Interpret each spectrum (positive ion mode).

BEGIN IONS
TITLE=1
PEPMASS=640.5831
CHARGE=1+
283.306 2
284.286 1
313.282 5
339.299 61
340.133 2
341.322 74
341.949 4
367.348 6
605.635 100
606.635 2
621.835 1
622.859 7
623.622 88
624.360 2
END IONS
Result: Ion formula probably C39H78NO5+. Some main peaks are unassigned, so the spectrum may be mixed. Retention time: 61.6 min.

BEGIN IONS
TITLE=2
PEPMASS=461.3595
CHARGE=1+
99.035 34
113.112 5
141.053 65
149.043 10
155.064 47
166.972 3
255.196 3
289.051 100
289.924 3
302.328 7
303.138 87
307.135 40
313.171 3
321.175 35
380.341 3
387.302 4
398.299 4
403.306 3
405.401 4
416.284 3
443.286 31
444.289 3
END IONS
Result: Composition C29H49O4+; not identified further. A better scan would help confirm this. Some main peaks are unassigned, so the spectrum may be mixed. Retention time: 60.9 min.

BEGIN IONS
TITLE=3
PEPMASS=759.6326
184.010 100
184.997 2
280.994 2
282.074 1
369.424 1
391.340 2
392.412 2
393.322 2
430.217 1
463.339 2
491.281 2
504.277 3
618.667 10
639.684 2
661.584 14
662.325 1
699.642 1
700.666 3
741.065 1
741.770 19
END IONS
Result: Ion formula probably C43H88N2O6P+. Retention time: 59.3 min.

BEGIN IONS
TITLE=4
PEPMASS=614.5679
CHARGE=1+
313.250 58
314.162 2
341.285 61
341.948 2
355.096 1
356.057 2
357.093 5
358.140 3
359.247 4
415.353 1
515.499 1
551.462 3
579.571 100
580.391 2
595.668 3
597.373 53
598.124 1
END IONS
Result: Ion formula probably C37H76NO5+. Some main peaks are unassigned, so the spectrum may be mixed. Retention time: 61.3 min.

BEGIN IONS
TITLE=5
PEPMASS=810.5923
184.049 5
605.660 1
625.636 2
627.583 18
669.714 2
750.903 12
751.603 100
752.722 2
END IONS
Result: Ion formula probably C46H85NO8P+. A better scan would help confirm this. Retention time: 60.4 min.

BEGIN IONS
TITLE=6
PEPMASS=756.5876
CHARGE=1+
337.320 9
339.343 1
364.311 25
365.331 18
367.337 23
388.391 3
390.309 78
390.956 5
392.341 57
393.358 12
418.376 6
420.354 42
421.204 1
551.673 2
573.589 14
615.669 13
696.896 6
697.585 100 C42H82O5P+ (loss of CHNO2)
698.401 2
712.693 3
713.595 2
738.667 30
END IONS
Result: Ion formula probably C43H83NO7P+. A better scan would help confirm this. Retention time: 59.8 min.

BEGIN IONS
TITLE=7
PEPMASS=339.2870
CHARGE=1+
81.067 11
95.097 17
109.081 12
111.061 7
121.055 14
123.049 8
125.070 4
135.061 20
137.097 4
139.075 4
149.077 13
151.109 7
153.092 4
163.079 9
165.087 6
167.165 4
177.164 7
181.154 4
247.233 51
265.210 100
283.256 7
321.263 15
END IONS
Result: Composition C21H39O3+; not identified further. A better scan would help confirm this. Some main peaks are unassigned, so the spectrum may be mixed. Retention time: 58.6 min.

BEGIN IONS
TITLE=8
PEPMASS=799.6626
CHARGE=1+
184.036 100 C4H11NO5P+
185.042 2
614.654 1
656.683 1
657.728 8
658.646 58 C44H84NO2+
659.569 1
675.589 2
676.682 1
739.631 6 C45H88O5P+ (loss of CH4N2O)
740.590 4 C43H83NO6P+ (loss of C3H9N)
755.566 8
756.601 8
757.615 1
781.105 2
781.765 24
END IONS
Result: Tentatively the lipid PE-Cer 44:1;O3 (C46H93N2O7P, [M+H-H2O]+). Retention time: 59.3 min.

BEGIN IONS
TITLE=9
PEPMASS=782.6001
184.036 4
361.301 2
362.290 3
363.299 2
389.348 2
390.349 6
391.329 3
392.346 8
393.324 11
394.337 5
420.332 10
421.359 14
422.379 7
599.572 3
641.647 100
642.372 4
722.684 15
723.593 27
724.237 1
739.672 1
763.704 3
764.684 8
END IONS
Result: Ion formula probably C45H85NO7P+. A better scan would help confirm this. Retention time: 59.2 min.

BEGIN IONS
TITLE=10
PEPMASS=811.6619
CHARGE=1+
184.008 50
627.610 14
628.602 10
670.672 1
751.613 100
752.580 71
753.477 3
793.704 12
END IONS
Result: Ion formula probably C47H92N2O6P+. Another ion of the same compound would help confirm this. Retention time: 59.2 min.

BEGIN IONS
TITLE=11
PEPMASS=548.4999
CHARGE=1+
419.306 6
474.856 16
475.473 100
530.623 9
531.474 18 C35H63O3+ (loss of NH3)
END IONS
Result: Ion formula probably C35H66NO3+. Retention time: 59.2 min.

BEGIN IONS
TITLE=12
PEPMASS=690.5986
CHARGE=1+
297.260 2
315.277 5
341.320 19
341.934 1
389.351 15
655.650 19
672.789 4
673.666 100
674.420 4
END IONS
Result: Reads as inorganic or metal-containing ion. Retention time: 61.1 min.

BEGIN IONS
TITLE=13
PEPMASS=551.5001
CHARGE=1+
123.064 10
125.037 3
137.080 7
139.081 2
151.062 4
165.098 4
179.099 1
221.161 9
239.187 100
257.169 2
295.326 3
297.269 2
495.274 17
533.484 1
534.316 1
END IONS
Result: Composition C35H67O4+; not identified further. A better scan would help confirm this. Retention time: 58.3 min.

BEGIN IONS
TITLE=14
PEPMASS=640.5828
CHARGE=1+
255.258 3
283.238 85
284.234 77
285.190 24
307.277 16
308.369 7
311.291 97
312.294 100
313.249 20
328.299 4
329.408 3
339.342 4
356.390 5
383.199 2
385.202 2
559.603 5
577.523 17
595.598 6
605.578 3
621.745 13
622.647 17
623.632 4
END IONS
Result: Ion formula probably C39H78NO5+. Retention time: 58.6 min.

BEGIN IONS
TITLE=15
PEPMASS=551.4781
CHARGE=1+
95.085 4 C7H11+
109.101 4 C8H13+
111.116 1
119.085 2
123.116 5 C9H15+
145.100 2
157.100 3
159.116 2
169.100 3
171.116 4 C13H15+
173.131 2
175.147 2
183.115 4
185.131 7 C14H17+
197.131 9 C15H17+
199.146 2
211.147 12 C16H19+
225.162 3
239.235 2
267.209 100 C20H27+
439.200 4
495.263 7
END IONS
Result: Ion formula probably C38H63O2+. Retention time: 59.5 min.
Chance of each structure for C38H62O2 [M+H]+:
- CCCCCCCCCCCCCCCCCC(=O)OCC=C(C)C=CC=C(C)C=CC1=C(C)C=CCC1(C)C (in silico) 18%
- other 82%

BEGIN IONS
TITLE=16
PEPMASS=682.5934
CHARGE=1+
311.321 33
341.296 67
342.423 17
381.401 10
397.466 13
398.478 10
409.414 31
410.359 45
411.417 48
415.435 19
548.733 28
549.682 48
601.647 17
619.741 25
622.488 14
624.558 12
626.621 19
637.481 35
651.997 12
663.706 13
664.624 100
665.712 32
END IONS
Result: Ion formula probably C41H80NO6+. A better scan would help confirm this. Some main peaks are unassigned, so the spectrum may be mixed. Retention time: 60.9 min.

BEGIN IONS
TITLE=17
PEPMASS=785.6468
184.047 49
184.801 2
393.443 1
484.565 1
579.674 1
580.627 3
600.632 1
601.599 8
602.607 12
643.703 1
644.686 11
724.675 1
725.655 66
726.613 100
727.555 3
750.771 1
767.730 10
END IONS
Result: Probably SM 40:2;O2, C45H89N2O6P, as [M+H]+. Retention time: 60.4 min.

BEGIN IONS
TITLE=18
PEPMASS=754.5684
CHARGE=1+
294.302 2
362.333 4
363.312 28 C23H41NO2+•
364.264 52
365.295 10
366.347 2
388.286 3
390.325 12
391.379 24
392.305 100
393.286 16 C23H39NO4+•
394.296 10
571.530 3
613.613 64
614.235 2
630.617 2
694.594 3
695.518 21
710.574 17
711.586 12
735.801 2
736.656 29
END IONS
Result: Ion formula probably C43H81NO7P+. Retention time: 58.6 min.

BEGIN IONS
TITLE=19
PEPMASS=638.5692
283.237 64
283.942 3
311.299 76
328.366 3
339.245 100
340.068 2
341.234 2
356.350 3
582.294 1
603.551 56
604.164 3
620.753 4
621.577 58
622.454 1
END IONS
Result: Composition C39H76NO5+; not identified further. A better scan would help confirm this. Some main peaks are unassigned, so the spectrum may be mixed. Retention time: 58.8 min.

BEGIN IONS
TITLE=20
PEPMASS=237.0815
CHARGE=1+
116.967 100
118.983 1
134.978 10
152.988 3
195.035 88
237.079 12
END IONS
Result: Reads as calcium adduct ion (CaC8H21O3S+). Retention time: 59.3 min.

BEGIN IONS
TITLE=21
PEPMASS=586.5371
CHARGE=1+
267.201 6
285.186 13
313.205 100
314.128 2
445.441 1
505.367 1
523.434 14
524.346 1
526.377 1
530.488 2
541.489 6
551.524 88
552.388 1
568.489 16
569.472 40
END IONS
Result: Ion formula probably C35H72NO5+. A better scan would help confirm this. Retention time: 58.3 min.

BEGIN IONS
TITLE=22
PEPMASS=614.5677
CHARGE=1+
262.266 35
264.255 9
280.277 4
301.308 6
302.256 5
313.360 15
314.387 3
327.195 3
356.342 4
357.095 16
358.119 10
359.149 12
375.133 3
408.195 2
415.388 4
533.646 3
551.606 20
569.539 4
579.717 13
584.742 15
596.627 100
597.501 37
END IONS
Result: Ion formula probably C37H76NO5+. Some main peaks are unassigned, so the spectrum may be mixed. Retention time: 58.4 min.

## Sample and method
Source: Mus musculus
Mass spectrometer: LTQ Orbitrap Velos Pro
Study design: Lipidomics of mouse lung after infection with wild-type or mutant H7N9 influenza virus, compared with mock inoculation. Lungs were collected at 1, 2, 4 and 7 days after infection with about 5 biological replicates per group.
Material: lung
Method: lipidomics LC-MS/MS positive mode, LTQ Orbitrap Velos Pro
Time: 1 days
Study: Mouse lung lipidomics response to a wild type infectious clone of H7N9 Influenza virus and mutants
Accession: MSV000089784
